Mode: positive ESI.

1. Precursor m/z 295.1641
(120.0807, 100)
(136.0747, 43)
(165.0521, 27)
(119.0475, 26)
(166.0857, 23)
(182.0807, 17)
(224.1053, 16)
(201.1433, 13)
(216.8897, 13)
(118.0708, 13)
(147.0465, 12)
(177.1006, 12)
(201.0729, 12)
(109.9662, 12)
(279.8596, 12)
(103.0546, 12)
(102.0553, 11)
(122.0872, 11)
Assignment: Peaks explained: 136.0747 C8H10NO+, 120.0807 C8H10N+. Likely formula C15H22N2O4 ([M+H]+, ion C15H23N2O4+). tR 1.3 min.

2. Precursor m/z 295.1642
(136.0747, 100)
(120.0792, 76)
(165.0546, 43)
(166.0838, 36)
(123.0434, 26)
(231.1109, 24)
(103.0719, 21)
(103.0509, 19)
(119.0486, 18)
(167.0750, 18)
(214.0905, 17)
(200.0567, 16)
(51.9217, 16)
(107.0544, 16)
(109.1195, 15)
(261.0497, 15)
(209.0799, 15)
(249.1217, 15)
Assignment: Assigned ions: 136.0747 C8H10NO+, 120.0792 C8H10N+. Ion formula probably C15H23N2O4+. tR 1.3 min.

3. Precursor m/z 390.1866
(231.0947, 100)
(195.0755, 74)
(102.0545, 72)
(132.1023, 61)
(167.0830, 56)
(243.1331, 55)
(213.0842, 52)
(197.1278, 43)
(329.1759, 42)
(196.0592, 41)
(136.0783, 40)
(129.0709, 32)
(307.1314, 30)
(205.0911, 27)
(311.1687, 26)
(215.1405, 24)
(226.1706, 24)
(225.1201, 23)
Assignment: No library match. No formula scored well. By mass alone: 132.1023 C6H14NO2+, 102.0545 C4H8NO2+. tR 1.3 min.

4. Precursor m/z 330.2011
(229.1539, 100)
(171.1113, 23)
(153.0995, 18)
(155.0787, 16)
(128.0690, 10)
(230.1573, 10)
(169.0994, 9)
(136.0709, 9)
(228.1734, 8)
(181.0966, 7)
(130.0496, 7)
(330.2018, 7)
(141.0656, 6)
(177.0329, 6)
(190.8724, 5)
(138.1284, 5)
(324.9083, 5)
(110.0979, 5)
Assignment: Fragments: 229.1539 C11H21N2O3+, 171.1113 C8H15N2O2+, 169.0994 C13H13+, 128.0690 C6H10NO2+. Likely formula C15H27N3O5 ([M+H]+, ion C15H28N3O5+). tR 1.4 min.
Candidates for C15H27N3O5 [M+H]+, with the chance of each: 39% Thr-Pro-Ile, CCC(C)C(NC(=O)C1CCCN1C(=O)C(N)C(C)O)C(=O)O; 17% Thr-Pro-Leu, CC(C)CC(NC(=O)C1CCCN1C(=O)C(N)C(C)O)C(=O)O; 44% none of these

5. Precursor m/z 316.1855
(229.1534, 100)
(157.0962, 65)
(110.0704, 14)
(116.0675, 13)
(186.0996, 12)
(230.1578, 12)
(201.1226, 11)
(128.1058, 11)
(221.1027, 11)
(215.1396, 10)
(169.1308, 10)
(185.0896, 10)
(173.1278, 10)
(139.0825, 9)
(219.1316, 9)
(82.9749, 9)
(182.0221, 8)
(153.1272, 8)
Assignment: Ion formula probably C14H26N3O5+. tR 1.4 min.
Candidates for C14H25N3O5 [M+H]+, with the chance of each: 21% Ser-Pro-Leu, CC(C)CC(NC(=O)C1CCCN1C(=O)C(N)CO)C(=O)O; 7% Ser-Pro-Ile, CCC(C)C(NC(=O)C1CCCN1C(=O)C(N)CO)C(=O)O; 3% COC(=O)C(NC(=O)C1CCCN1C(=O)C(N)CO)C(C)C (in silico); 69% none of these

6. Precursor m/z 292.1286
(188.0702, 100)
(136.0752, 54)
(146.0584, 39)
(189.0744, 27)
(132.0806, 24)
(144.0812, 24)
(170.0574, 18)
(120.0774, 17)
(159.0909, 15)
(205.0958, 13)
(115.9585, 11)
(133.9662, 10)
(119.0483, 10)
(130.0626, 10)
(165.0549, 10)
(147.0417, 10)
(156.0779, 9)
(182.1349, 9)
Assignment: Assigned ions: 188.0702 C11H10NO2+, 146.0584 C9H8NO+, 136.0752 C8H10NO+. Likely formula C14H17N3O4 ([M+H]+, ion C14H18N3O4+). tR 1.5 min.
Candidates, with the chance of each: 32% NC(CO)C(=O)NC(Cc1c[nH]c2ccccc12)C(=O)O as [M+H]+; 11% 2-(ethenoxycarbonylamino)-3-(1H-indol-3-yl)propanoic acid, C=COC(=O)NC(Cc1c[nH]c2ccccc12)C(=O)O as [M+NH4]+; 5% CC(NNC(Cc1c[nH]c2ccccc12)C(=O)O)C(=O)O as [M+H]+; 3% Trp-Ser, NC(Cc1c[nH]c2ccccc12)C(=O)NC(CO)C(=O)O as [M+H]+; 49% none of these

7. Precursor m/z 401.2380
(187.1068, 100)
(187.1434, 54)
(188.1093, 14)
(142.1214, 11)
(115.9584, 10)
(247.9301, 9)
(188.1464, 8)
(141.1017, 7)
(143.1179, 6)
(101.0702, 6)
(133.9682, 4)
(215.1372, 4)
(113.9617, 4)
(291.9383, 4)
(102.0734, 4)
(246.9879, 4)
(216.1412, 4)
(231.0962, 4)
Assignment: Assigned ions: 187.1434 C9H19N2O2+, 187.1068 C8H15N2O3+, 143.1179 C7H15N2O+, 142.1214 C8H16NO+, 141.1017 C7H13N2O+, 101.0702 C4H9N2O+. Ion formula probably C18H33N4O6+. tR 1.6 min.
Candidates for C18H32N4O6 [M+H]+, with the chance of each: 6% CCC(C)C(NC(=O)C(N)C(C)O)C(=O)N1CCCC1C(=O)NC(C)C(=O)O (in silico); 3% CC(C)CC(NC(=O)C(N)C(C)O)C(=O)N1CCCC1C(=O)NC(C)C(=O)O (in silico); 3% COC(=O)CNC(=O)C1CCCN1C(=O)C(CC(C)C)NC(=O)C(N)C(C)O (in silico); 88% none of these

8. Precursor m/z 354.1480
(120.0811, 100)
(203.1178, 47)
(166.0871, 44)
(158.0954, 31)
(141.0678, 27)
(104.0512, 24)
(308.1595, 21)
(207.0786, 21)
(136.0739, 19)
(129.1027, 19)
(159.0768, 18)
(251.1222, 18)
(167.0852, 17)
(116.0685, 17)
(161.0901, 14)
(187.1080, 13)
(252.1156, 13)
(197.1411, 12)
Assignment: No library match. No formula scored well. By mass alone: 161.0901 C6H13N2O3+, 158.0954 C11H12N+, 129.1027 C6H13N2O+, 120.0811 C8H10N+. tR 1.6 min.

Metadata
Sample origin: Homo sapiens
Instrument: maXis
Preparation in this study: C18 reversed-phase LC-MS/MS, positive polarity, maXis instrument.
Sample metadata: material: stool; clinical group: inflammatory bowel disease; method: C18 LC-MS/MS, positive mode, maXis
Title: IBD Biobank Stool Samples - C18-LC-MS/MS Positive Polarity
